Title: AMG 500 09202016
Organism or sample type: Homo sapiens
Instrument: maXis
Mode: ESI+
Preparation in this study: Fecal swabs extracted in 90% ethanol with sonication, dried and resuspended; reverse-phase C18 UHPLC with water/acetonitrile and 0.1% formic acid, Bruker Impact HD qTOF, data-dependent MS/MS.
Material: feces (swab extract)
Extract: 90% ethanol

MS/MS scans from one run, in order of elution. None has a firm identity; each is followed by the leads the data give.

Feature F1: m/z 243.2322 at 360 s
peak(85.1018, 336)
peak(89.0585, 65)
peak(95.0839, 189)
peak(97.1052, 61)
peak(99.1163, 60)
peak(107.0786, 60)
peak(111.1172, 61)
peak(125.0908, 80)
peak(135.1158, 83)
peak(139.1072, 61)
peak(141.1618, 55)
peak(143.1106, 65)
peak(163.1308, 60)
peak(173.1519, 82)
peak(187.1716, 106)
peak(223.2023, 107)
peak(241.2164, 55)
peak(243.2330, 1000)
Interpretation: C15H31O2+; most likely C15H30O2 as [M+H]+. No structure assigned.

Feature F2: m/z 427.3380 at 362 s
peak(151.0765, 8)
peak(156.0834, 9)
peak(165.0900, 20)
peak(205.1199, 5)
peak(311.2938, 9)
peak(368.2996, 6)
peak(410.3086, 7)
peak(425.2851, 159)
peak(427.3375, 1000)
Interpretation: The ion is C23H48NaO5+. Another ion of the same compound would help confirm this.

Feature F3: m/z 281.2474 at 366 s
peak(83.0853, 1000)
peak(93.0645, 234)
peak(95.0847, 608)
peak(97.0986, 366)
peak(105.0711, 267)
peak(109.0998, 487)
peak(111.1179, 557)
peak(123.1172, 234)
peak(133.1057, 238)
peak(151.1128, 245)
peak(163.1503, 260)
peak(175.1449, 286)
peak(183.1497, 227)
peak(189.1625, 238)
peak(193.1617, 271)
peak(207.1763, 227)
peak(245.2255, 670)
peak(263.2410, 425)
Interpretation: The ion is C18H33O2+.
